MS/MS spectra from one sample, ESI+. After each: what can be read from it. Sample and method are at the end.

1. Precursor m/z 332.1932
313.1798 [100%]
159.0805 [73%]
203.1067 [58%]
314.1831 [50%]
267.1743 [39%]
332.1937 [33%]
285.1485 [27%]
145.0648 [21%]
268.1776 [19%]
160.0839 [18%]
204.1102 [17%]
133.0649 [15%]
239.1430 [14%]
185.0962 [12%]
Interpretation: Tentatively 15-Hydroxy-7-oxodehydroabietic acid, CC(C)(O)c1ccc2c(c1)C(=O)CC1C(C)(C(=O)O)CCCC21C or a related isomer (C20H26O4, [M+H]+). Class: Prenol lipids. The selected precursor is its M+1 isotope peak. RT 276 s.

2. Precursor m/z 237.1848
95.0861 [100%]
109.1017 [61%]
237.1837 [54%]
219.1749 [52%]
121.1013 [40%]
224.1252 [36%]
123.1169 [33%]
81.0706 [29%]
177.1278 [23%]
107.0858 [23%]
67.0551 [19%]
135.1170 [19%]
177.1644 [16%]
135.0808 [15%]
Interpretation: Neutral losses: H2O to 219.1749, C2H4O2 to 177.1644. Formula candidates: C15H25O2+, score 0.95. If C15H25O2+: fragment formulas: 219.1749 C15H23O+, 177.1644 C13H21+, 177.1278 C12H17O+, 135.1170 C10H15+, 135.0808 C9H11O+, 123.1169 C9H15+, 121.1013 C9H13+, 109.1017 C8H13+, 107.0858 C8H11+, 95.0861 C7H11+, 81.0706 C6H9+, 67.0551 C5H7+. RT 284 s.

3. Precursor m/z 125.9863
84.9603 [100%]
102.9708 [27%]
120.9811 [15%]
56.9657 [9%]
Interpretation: Probably not a sample metabolite as such: calcium adduct ion, CaC3H4NO2+. RT 280 s.

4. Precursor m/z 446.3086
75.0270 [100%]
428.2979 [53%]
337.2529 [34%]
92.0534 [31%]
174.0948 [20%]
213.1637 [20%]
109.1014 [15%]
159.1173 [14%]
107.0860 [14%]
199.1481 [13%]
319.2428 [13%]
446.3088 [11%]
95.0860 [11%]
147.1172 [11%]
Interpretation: Ion formula probably C27H44NO2S+. RT 274 s.
Assigned peaks: 75.0270: C3H7S+; 92.0534: C3H10NS+; 95.0860: C7H11+; 107.0860: C8H11+; 109.1014: C8H13+; 147.1172: C11H15+; 159.1173: C12H15+; 174.0948: C8H16NOS+; 199.1481: C15H19+; 213.1637: C16H21+; 319.2428: C24H31+; 337.2529: C24H33O+; 428.2979: C27H42NOS+; 446.3088: C27H44NO2S+ precursor
Ranked candidates: CSCCNC(=O)CCC(C)C1CCC2C3C(O)C(O)C4CC(O)CCC4(C)C3CCC12C as [M+H-2H2O]+ (0.17); CSCCNC(=O)CCC(C)C1CCC2C3C(O)CC4CC(=O)CCC4(C)C3CCC12C as [M+H-H2O]+ (in silico) (0.06); other (0.77)

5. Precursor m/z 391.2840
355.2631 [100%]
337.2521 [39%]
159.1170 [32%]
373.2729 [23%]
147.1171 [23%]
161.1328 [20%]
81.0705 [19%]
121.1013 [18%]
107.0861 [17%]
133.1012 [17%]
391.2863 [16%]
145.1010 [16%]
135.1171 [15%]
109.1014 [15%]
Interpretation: Ion C24H39O4+, likely [M+H]+ of C24H38O4; structure open. Class: Steroids and steroid derivatives. RT 273 s.
Assigned peaks: 81.0705: C6H9+; 107.0861: C8H11+; 109.1014: C8H13+; 121.1013: C9H13+; 133.1012: C10H13+; 135.1171: C10H15+; 145.1010: C11H13+; 147.1171: C11H15+; 159.1170: C12H15+; 161.1328: C12H17+; 355.2631: C24H35O2+; 391.2863: C24H39O4+ precursor
Ranked candidates for C24H38O4 [M+H]+: CC(CCC(=O)O)C1CCC2C3CC(=O)C4CC(O)CCC4(C)C3CCC12C (0.09); 3beta,7beta-Dihydroxychol-5-en-24-oic Acid, CC(CCC(=O)O)C1CCC2C3C(O)C=C4CC(O)CCC4(C)C3CCC12C (0.05); other (0.86)

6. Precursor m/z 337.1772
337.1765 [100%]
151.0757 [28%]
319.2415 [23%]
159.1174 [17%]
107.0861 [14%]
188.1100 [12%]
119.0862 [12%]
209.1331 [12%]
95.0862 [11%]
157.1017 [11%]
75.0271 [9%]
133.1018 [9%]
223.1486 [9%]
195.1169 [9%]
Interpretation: Ion C20H26NaO3+, likely [M+Na]+ of C20H26O3; structure open. This scan alone may not settle the call. RT 277 s.
Assigned peaks: 95.0862: C7H11+; 107.0861: C8H11+; 119.0862: C9H11+; 133.1018: C10H13+; 151.0757: C9H11O2+; 157.1017: C12H13+; 159.1174: C12H15+; 195.1169: C15H15+; 209.1331: C16H17+; 223.1486: C17H19+; 337.1765: C20H26NaO3+ precursor
Ranked candidates for C20H26O3 [M+Na]+: 4-Oxoretinoic acid, CC(C=CC1=C(C)C(=O)CCC1(C)C)=CC=CC(C)=CC(=O)O (0.29); CC1CC(=O)CC2=CCC3C4CCC(=O)C4(C)CCC3C21C=O (0.06); other (0.65)

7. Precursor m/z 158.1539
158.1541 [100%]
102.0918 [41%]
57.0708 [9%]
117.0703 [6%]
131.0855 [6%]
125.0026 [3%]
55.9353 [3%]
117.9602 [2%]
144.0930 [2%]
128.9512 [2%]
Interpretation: Ion C9H20NO+, likely [M+H]+ of C9H19NO; structure open. This scan alone may not settle the call. RT 278 s.
Assigned peaks: 57.0708: C4H9+; 102.0918: C5H12NO+; 158.1541: C9H20NO+ precursor

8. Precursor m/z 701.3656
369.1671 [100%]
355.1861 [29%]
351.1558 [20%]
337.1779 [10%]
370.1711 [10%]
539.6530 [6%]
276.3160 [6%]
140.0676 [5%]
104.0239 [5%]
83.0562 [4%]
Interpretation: Ion formula probably C40H54NaO9+. RT 277 s.
Assigned peaks: 337.1779: C20H26NaO3+; 369.1671: C20H26NaO5+

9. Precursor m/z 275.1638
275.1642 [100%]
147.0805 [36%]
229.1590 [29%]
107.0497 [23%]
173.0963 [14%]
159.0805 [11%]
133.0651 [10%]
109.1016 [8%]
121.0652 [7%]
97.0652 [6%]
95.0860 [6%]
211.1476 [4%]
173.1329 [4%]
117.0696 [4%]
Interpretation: Tentatively Podocarpic acid, CC1(C(=O)O)CCCC2(C)c3cc(O)ccc3CCC12 or a related isomer (C17H22O3, [M+H]+). RT 277 s.
Assigned peaks: 95.0860: C7H11+; 97.0652: C6H9O+; 107.0497: C7H7O+; 109.1016: C8H13+; 117.0696: C9H9+; 121.0652: C8H9O+; 133.0651: C9H9O+; 147.0805: C10H11O+; 159.0805: C11H11O+; 173.0963: C12H13O+; 173.1329: C13H17+; 211.1476: C16H19+; 229.1590: C16H21O+; 275.1642: C17H23O3+ precursor
Ranked candidates for C17H22O3 [M+H]+: Podocarpic acid, CC1(C(=O)O)CCCC2(C)c3cc(O)ccc3CCC12 (0.41); 13-Hydroxy-8,11,13-podocarpatrien-18-oic acid, CC1(C(=O)O)CCCC2(C)c3ccc(O)cc3CCC12 (0.16); other (0.43)

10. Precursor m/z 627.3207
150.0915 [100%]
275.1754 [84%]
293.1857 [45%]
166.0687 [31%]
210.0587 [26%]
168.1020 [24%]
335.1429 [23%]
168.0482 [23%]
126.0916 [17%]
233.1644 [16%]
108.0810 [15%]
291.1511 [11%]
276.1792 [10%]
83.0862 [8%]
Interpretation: Ion formula probably C33H47N4O6S+. RT 278 s.
Assigned peaks: 83.0862: C6H11+; 108.0810: C7H10N+; 126.0916: C7H12NO+; 150.0915: C9H12NO+; 166.0687: C9H12NS+; 168.0482: C8H10NOS+; 168.1020: C9H14NO2+; 210.0587: C10H12NO2S+; 233.1644: C14H21N2O+; 275.1754: C16H23N2O2+; 293.1857: C16H25N2O3+

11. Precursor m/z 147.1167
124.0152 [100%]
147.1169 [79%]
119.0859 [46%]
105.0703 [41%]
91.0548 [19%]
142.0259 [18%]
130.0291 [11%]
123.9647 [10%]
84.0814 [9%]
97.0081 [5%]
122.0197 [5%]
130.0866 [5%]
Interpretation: Ion formula C11H15+; adduct and structure open. This scan alone may not settle the call. RT 278 s.

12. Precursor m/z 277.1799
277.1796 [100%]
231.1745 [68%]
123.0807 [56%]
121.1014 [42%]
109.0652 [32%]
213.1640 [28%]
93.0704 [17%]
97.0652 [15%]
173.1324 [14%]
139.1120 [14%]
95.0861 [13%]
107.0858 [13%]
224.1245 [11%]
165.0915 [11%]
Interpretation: Tentatively 13-Keto-8(14)-Podocarpen-18-oic acid, CC1(C(=O)O)CCCC2(C)C3CCC(=O)C=C3CCC12 (C17H24O3, [M+H]+). RT 272 s.
Assigned peaks: 93.0704: C7H9+; 95.0861: C7H11+; 97.0652: C6H9O+; 107.0858: C8H11+; 109.0652: C7H9O+; 121.1014: C9H13+; 123.0807: C8H11O+; 139.1120: C9H15O+; 165.0915: C10H13O2+; 173.1324: C13H17+; 213.1640: C16H21+; 231.1745: C16H23O+; 277.1796: C17H25O3+ precursor
Ranked candidates for C17H24O3 [M+H]+: 13-Keto-8(14)-Podocarpen-18-oic acid, CC1(C(=O)O)CCCC2(C)C3CCC(=O)C=C3CCC12 (0.59); other (0.41)

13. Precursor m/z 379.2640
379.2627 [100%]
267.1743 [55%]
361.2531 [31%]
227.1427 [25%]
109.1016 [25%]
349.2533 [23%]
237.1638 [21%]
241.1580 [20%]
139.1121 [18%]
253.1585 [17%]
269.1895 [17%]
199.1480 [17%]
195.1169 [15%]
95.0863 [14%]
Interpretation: Neutral losses: CH2O to 349.2533. By mass alone: 139.1121 C9H15O+, 109.1016 C8H13+. RT 276 s.

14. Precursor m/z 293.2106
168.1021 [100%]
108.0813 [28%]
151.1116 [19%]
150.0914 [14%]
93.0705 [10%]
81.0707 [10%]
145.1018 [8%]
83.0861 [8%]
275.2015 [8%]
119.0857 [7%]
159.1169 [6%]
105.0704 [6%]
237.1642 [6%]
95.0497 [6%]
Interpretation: Ion formula C18H29O3+; adduct and structure open. Some main peaks are unassigned, so the spectrum may be mixed. RT 274 s.

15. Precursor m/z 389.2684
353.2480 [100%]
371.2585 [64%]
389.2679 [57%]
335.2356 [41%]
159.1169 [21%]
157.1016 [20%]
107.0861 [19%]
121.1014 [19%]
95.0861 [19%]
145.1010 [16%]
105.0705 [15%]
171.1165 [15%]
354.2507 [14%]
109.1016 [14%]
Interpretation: Likely CC(CCC(=O)O)C1CCC2C3C(O)C(O)C4CC(O)CCC4(C)C3CC(O)C12C or a close isomer (C24H40O6, [M+H-2H2O]+). Class: Steroids and steroid derivatives. RT 278 s.
Assigned peaks: 95.0861: C7H11+; 105.0705: C8H9+; 107.0861: C8H11+; 109.1016: C8H13+; 121.1014: C9H13+; 145.1010: C11H13+; 157.1016: C12H13+; 159.1169: C12H15+; 171.1165: C13H15+; 353.2480: C24H33O2+; 371.2585: C24H35O3+; 389.2679: C24H37O4+ precursor
Ranked candidates: 3beta,7alpha,12alpha-Trihydroxychol-5-en-24-oic Acid, CC(CCC(=O)O)C1CCC2C3C(O)C=C4CC(O)CCC4(C)C3CC(O)C12C as [M+H-H2O]+ (0.11); CC(CCC(=O)O)C1CCC2C3C(O)C(O)C4CC(O)CCC4(C)C3CC(O)C12C as [M+H-2H2O]+ (0.05); CC(CCC(=O)O)C1CCC2C3C(=O)C(O)C4CC(O)CCC4(C)C3CCC12C as [M+H-H2O]+ (0.04); other (0.80)

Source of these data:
Sample origin: Rattus norvegicus
MS platform: Q Exactive
Material: feces
Extract: methanol-water methanol-water (1:1)
Method: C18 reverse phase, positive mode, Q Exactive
Treatment: control diet
Latitude and longitude as deposited: 42.06 N, 87.67 W
Time: time point 2
Strain: Sprague Dawley
Data set: ONR Primary - Stool and Plasma
Tags: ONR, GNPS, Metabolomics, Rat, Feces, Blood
